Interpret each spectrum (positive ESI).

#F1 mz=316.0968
1. 213.0696 [1.00] "C9H13N2O2S+"
2. 265.0053 [0.26]
3. 153.0298 [0.23] "C6H5N2O3+"
4. 203.0491 [0.19] "C7H11N2O3S+"
5. 100.0218 [0.13] "C4H6NS+"
6. 140.0344 [0.10] "C6H6NO3+"
7. 125.0350 [0.08] "C5H5N2O2+"
8. 170.0561 [0.07] "C6H8N3O3+"
9. 280.9853 [0.07]
10. 274.9898 [0.06]
11. 188.1153 [0.05]
12. 316.0976 [0.05] "precursor"
13. 293.0003 [0.05]
14. 120.0810 [0.05] "C8H10N+"
15. 280.0458 [0.04]
16. 166.0863 [0.04] "C9H12NO2+"
17. 84.0445 [0.04]
18. 102.0550 [0.03]
Call: Ion C12H18N3O5S+, likely [M+H]+ of C12H17N3O5S; structure open. A better scan would help confirm this. (p = 0.81). Energy setting: 25.

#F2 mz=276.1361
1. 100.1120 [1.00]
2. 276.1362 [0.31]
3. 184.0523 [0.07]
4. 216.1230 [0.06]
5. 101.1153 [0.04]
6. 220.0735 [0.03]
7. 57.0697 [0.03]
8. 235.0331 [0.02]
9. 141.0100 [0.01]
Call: Fragments with one fitting formula: 100.1120 C6H14N+. Ranked ion formulas (unconfirmed): C12H23NO4P+, score 0.76. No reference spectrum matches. Energy setting: 20.

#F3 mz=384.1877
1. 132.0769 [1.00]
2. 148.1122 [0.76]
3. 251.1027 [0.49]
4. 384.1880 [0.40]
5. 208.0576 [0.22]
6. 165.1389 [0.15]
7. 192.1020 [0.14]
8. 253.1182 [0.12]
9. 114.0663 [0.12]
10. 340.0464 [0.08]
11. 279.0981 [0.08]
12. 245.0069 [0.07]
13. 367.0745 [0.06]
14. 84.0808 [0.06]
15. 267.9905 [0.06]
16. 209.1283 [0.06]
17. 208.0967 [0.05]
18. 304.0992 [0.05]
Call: Fragments with one fitting formula: 165.1389 C10H17N2+, 148.1122 C10H14N+, 114.0663 C4H8N3O+, 84.0808 C5H10N+. No formula scored well. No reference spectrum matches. Energy setting: 20.

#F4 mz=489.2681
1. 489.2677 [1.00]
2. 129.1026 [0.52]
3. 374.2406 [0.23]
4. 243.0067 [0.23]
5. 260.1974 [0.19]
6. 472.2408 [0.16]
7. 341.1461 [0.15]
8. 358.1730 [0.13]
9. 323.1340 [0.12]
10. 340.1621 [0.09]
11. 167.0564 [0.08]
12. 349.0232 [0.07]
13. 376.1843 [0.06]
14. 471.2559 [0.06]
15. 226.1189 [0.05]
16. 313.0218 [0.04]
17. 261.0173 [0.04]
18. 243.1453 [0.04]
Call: Neutral losses: NH3 to 472.2408. Fragments with one fitting formula: 167.0564 C6H7N4O2+, 129.1026 C6H13N2O+. No formula scored well. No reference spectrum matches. Energy setting: 20.

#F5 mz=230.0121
1. 150.0552 [1.00] "C8H8NO2+ (SO3 lost)"
2. 230.0122 [0.08] "precursor"
3. 184.0971 [0.03]
4. 122.0603 [0.01]
5. 114.0665 [0.01]
Call: Ion C8H8NO5S+, likely [M+H]+ of C8H7NO5S; structure open. (p = 0.88). Energy setting: 25.

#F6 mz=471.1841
1. 136.0619 [1.00] "C5H6N5+"
2. 268.1042 [0.92] "C10H14N5O4+"
3. 471.1846 [0.81] "precursor"
4. 204.0871 [0.27] "C8H14NO5+"
5. 375.0048 [0.25]
6. 186.0760 [0.18] "C8H12NO4+"
7. 178.2259 [0.18]
8. 138.0549 [0.16] "C7H8NO2+"
9. 166.0862 [0.09] "C9H12NO2+"
10. 412.0377 [0.07]
11. 168.0655 [0.06] "C8H10NO3+"
12. 70.0652 [0.05] "C4H8N+"
13. 360.8367 [0.05]
14. 393.0182 [0.05]
15. 392.0755 [0.05]
16. 239.1006 [0.05]
17. 362.4418 [0.05]
18. 76.0634 [0.04]
Call: Tentative composition C18H27N6O9+. (p = 0.68). Energy setting: 20.
Possible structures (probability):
CC(=O)NC1C(OC2C(O)C(CO)OC2n2cnc3c[nH]c(=N)nc32)OC(CO)C(O)C1O as [M+H]+ (in silico) (8%)
8'-epi-Herbicidin B, COC(=O)C1OC2CC3OC(n4cnc5c(N)ncnc54)C(OC)C3OC2(O)C(O)C1O as [M+NH4]+ (4%)
something else (88%)

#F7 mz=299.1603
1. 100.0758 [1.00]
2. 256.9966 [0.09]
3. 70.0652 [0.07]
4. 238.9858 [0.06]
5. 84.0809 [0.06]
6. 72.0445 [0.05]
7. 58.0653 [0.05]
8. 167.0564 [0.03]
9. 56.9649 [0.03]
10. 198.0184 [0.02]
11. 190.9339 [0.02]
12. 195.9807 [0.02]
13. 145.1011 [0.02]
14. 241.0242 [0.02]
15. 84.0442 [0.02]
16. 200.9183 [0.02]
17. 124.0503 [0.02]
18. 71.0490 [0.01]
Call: Fragments with one fitting formula: 100.0758 C5H10NO+, 84.0809 C5H10N+, 72.0445 C3H6NO+, 70.0652 C4H8N+, 58.0653 C3H8N+. Ranked ion formulas (unconfirmed): C14H23N2O5+, score 0.50. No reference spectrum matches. Energy setting: 60.

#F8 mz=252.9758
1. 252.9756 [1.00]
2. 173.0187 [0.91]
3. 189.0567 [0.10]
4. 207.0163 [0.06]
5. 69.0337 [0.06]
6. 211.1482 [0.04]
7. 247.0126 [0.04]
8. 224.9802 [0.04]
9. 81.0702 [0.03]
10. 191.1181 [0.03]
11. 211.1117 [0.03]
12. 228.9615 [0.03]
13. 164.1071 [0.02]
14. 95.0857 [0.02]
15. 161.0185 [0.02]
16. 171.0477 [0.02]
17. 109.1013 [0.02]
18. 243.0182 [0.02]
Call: Neutral losses: SO3 to 173.0187. Fragments with one fitting formula: 69.0337 C4H5O+. No formula scored well. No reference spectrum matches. Energy setting: 20.

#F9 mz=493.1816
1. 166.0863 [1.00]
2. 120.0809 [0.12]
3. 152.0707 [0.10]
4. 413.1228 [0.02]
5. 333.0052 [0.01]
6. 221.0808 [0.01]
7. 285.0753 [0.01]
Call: Fragments with one fitting formula: 152.0707 C8H10NO2+, 120.0809 C8H10N+. Ranked ion formulas (unconfirmed): C23H29N2O10+, score 0.36. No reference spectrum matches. Energy setting: 20.

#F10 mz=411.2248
1. 411.2248 [1.00] "precursor"
2. 129.1027 [0.36] "C6H13N2O+"
3. 367.1453 [0.15]
4. 367.0367 [0.12]
5. 84.0811 [0.12] "C5H10N+"
6. 230.1507 [0.07] "C10H20N3O3+"
7. 212.1395 [0.07] "C10H18N3O2+"
8. 283.1293 [0.06] "C13H19N2O5+"
9. 393.2134 [0.05] "C19H29N4O5+ (H2O lost)"
10. 101.1077 [0.04] "C5H13N2+"
11. 235.1079 [0.03] "C12H15N2O3+"
12. 213.1247 [0.03] "C10H17N2O3+"
13. 387.9104 [0.03]
14. 308.0706 [0.03]
15. 278.0334 [0.02]
16. 332.0471 [0.02]
17. 180.0640 [0.02]
18. 337.1613 [0.02]
Call: Tentative composition C19H31N4O6+. (p = 0.57). Energy setting: 20.
Possible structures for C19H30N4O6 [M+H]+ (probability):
Lys-Thr-Tyr, CC(O)C(NC(=O)C(N)CCCCN)C(=O)NC(Cc1ccc(O)cc1)C(=O)O (13%)
Thr-Lys-Tyr, CC(O)C(N)C(=O)NC(CCCCN)C(=O)NC(Cc1ccc(O)cc1)C(=O)O (11%)
Lys-Tyr-Thr, CC(O)C(NC(=O)C(Cc1ccc(O)cc1)NC(=O)C(N)CCCCN)C(=O)O (7%)
NCCCCC(N)C(=O)NC(CCO)C(=O)NC(Cc1ccc(O)cc1)C(=O)O (in silico) (4%)
something else (65%)

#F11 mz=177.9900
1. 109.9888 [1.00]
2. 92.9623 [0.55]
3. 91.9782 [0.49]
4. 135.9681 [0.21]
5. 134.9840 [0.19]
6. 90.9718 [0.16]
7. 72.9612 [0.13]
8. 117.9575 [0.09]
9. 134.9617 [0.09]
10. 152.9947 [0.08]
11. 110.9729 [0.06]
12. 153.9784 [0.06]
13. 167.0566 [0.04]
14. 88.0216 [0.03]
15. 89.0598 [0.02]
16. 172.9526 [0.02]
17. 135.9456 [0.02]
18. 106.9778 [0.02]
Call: Reads as inorganic or metal-containing ion. (p = 0.80). Energy setting: 20.

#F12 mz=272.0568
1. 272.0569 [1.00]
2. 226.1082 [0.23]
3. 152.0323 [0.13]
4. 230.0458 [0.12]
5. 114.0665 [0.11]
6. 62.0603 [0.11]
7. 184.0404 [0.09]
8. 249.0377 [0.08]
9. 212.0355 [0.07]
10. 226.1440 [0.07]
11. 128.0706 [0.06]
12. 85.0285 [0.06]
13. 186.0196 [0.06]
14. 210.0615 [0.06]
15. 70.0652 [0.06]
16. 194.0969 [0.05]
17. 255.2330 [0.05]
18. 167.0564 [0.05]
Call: Neutral losses: C2H2O to 230.0458, C2H4O2 to 212.0355. Fragments with one fitting formula: 167.0564 C6H7N4O2+, 128.0706 C6H10NO2+, 114.0665 C4H8N3O+, 70.0652 C4H8N+, 62.0603 C2H8NO+. Often a marker: 70.0652 (proline immonium); isomers are possible. No formula scored well. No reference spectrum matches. Energy setting: 25.

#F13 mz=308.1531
1. 244.1546 [1.00] "C12H22NO4+ (CH4OS lost)"
2. 308.1526 [0.26] "precursor"
3. 266.9814 [0.19]
4. 284.9919 [0.04]
5. 290.1421 [0.01]
Call: Ion C13H26NO5S+, likely [M+H]+ of C13H25NO5S; structure open. (p = 0.75). Energy setting: 10.

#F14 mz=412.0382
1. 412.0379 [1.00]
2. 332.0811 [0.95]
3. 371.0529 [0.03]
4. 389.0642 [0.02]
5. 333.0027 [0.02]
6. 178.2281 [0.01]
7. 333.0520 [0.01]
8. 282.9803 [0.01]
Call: Neutral losses: SO3 to 332.0811. No formula scored well. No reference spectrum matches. Energy setting: 15.

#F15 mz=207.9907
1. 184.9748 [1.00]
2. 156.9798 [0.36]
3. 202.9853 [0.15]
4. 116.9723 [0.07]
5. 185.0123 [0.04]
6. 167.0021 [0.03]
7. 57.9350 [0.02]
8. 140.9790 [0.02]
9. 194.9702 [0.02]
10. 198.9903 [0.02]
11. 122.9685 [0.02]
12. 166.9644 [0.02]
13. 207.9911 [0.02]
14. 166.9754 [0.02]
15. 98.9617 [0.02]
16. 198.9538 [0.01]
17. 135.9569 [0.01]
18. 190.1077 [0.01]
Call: Reads as inorganic or metal-containing ion. (p = 0.65). Energy setting: 25.

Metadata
Source given for the study: Homo sapiens
Dataset: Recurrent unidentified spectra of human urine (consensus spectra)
